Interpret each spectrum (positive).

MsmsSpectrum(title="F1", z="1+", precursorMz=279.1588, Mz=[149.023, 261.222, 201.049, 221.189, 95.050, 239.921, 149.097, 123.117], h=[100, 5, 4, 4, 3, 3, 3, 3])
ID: Ion C16H23O4+, likely [M+H]+ of C16H22O4; structure open. Class: Benzene and substituted derivatives. Retention 0.1 min.
Peaks:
- 149.023: C8H5O3+
Candidates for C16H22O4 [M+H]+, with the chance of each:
- Dibutyl phthalate, CCCCOC(=O)c1ccccc1C(=O)OCCCC: 0.30
- Diisobutyl phthalate, CC(C)COC(=O)c1ccccc1C(=O)OCC(C)C: 0.08
- MEHP, CCCCC(CC)COC(=O)c1ccccc1C(=O)O: 0.05
- Octyl hydrogen phthalate, CCCCCCCCOC(=O)c1ccccc1C(=O)O: 0.05
- something else: 0.52

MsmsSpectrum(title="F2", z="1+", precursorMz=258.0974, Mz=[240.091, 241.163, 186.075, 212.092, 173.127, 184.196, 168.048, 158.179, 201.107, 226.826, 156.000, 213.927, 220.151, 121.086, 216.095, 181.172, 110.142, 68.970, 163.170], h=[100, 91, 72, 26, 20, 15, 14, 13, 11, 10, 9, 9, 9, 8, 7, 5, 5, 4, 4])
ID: Mass differences fit CH2O2 to 212.092. Small ions: 121.086 C5H13O3+. Retention 0.2 min.

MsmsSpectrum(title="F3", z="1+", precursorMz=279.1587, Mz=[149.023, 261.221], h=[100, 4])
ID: [M+H]+ of C16H22O4; a weak lead is Dibutyl phthalate, CCCCOC(=O)c1ccccc1C(=O)OCCCC or something close to it. Class: Benzene and substituted derivatives. Retention 1.0 min.
Peaks:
- 149.023: C8H5O3+
Candidates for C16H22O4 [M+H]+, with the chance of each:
- Dibutyl phthalate, CCCCOC(=O)c1ccccc1C(=O)OCCCC: 0.51
- Diisobutyl phthalate, CC(C)COC(=O)c1ccccc1C(=O)OCC(C)C: 0.07
- MEHP, CCCCC(CC)COC(=O)c1ccccc1C(=O)O: 0.05
- something else: 0.37

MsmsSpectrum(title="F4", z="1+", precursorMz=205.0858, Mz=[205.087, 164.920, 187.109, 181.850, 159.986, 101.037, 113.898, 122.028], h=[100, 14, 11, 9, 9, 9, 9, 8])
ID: Ion formula probably C12H13O3+. This scan alone may not settle the call. Retention 1.3 min.

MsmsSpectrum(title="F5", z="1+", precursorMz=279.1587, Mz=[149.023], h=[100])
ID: Ion C16H23O4+, likely [M+H]+ of C16H22O4; structure open. Class: Benzene and substituted derivatives. Retention 1.9 min.
Peaks:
- 149.023: C8H5O3+
Candidates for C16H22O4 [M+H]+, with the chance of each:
- Dibutyl phthalate, CCCCOC(=O)c1ccccc1C(=O)OCCCC: 0.30
- Diisobutyl phthalate, CC(C)COC(=O)c1ccccc1C(=O)OCC(C)C: 0.06
- Octyl hydrogen phthalate, CCCCCCCCOC(=O)c1ccccc1C(=O)O: 0.06
- something else: 0.58

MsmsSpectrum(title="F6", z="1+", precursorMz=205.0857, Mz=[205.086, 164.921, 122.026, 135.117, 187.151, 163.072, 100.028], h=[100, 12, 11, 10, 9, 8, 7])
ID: Ion formula probably C12H13O3+. This scan alone may not settle the call. Retention 1.9 min.

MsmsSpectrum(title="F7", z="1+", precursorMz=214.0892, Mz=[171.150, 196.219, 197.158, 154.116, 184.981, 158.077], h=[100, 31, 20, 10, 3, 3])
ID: Ion formula probably C10H16NO2S+. This scan alone may not settle the call. Some main peaks are unassigned, so the spectrum may be mixed. Retention 2.2 min.

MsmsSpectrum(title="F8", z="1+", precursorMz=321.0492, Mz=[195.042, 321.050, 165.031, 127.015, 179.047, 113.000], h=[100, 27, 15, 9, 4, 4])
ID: Formula candidates: C8H19O9P2+ 0.80; C14H15ClNaO5+ 0.16. If right, neutral C8H18O9P2, [M+H]+. Under C8H19O9P2+: main product ions: 195.042 C6H12O5P+, 165.031 C5H10O4P+, 127.015 C2H8O4P+. Retention 2.2 min.

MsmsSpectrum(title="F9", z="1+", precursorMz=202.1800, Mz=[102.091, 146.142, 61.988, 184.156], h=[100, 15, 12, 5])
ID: Ion formula probably C11H24NO2+. Retention 2.4 min.
Peaks:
- 102.091: C5H12NO+
Candidates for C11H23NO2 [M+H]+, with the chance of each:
- 4-Hydroxy-1-(2-hydroxyethyl)-2,2,6,6-tetramethylpiperidine, CC1(C)CC(O)CC(C)(C)N1CCO: 0.12
- something else: 0.88

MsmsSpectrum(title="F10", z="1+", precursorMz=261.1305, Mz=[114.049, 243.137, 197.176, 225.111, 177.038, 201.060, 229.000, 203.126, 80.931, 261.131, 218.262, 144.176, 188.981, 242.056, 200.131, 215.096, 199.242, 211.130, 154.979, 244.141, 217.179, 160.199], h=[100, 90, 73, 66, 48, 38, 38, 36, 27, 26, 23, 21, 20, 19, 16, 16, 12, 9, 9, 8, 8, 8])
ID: Composition C10H22NaO6+; not identified further. This ion alone may not settle the call. Some main peaks are unassigned, so the spectrum may be mixed. Retention 2.4 min.

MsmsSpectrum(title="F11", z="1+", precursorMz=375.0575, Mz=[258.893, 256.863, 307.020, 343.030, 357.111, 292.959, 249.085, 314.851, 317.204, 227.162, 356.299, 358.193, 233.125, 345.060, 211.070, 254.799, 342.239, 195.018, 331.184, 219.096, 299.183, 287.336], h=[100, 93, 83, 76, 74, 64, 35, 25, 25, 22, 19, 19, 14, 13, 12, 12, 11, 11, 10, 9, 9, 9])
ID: Ion formula probably C9H22NaO10P2+. This ion alone may not settle the call. Retention 2.4 min.

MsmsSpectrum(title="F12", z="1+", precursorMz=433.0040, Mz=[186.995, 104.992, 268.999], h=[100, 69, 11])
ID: Probably not a sample metabolite as such: salt cluster ion, C10H15O10Na6+. Retention 2.5 min.

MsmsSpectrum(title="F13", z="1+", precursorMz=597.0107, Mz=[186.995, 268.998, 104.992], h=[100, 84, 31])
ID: Probably not a sample metabolite as such: salt cluster ion, C14H21O14Na8+. Retention 2.5 min.

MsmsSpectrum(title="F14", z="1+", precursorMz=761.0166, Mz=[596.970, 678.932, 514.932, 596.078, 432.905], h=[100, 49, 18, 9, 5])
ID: Probably not a sample metabolite as such: salt cluster ion, C18H27O18Na10+. This scan alone may not settle the call. Retention 2.6 min.

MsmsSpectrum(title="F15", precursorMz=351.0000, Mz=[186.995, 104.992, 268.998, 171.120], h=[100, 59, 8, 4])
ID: Probably not a sample metabolite as such: salt cluster ion, C8H12O8Na5+. Retention 2.6 min.

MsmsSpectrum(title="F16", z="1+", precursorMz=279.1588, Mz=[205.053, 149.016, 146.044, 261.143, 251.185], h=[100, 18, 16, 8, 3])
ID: Composition C16H23O4+; not identified further. This scan alone may not settle the call. Some main peaks are unassigned, so the spectrum may be mixed. Retention 2.8 min.

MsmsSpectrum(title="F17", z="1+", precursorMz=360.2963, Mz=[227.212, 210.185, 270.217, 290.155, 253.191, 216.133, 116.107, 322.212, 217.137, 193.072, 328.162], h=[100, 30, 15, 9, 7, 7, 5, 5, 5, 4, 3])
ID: Small ions: 116.107 C6H14NO+. Retention 2.9 min.

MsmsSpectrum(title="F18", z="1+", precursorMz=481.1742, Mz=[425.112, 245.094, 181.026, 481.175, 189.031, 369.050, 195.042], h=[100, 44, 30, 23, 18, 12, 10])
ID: Mass differences fit C4H8 to 425.112. Formula candidates: C20H35O9P2+ 0.43; C25H31NaO6P+ 0.17. Retention 3.0 min.

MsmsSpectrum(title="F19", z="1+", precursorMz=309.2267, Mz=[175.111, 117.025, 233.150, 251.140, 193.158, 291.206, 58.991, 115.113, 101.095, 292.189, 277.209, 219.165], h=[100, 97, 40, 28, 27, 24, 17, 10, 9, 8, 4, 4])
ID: Ion formula probably C15H33O6+. This scan alone may not settle the call. Some main peaks are unassigned, so the spectrum may be mixed. Retention 3.0 min.

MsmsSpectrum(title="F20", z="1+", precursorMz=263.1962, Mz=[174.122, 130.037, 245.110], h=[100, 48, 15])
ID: Composition C12H27N2O4+; not identified further. This scan alone may not settle the call. Some main peaks are unassigned, so the spectrum may be mixed. Retention 3.0 min.

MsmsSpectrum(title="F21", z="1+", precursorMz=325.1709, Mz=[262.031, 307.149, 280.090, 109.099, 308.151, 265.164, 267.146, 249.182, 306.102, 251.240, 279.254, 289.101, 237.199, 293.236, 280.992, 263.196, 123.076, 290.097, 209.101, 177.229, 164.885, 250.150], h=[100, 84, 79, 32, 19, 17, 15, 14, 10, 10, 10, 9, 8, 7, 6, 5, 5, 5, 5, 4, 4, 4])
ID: Composition C20H22FN2O+; not identified further. This scan alone may not settle the call. Some main peaks are unassigned, so the spectrum may be mixed. Retention 3.1 min.

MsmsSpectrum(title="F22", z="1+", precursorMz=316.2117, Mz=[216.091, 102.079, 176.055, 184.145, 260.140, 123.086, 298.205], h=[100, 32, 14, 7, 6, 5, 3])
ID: Composition C16H30NO5+; not identified further. This scan alone may not settle the call. Some main peaks are unassigned, so the spectrum may be mixed. Retention 3.1 min.

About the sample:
Acquired on: LTQ Velos ETD
Method: lipidomics LC-MS/MS positive mode
Run type: pooled QC
Dataset: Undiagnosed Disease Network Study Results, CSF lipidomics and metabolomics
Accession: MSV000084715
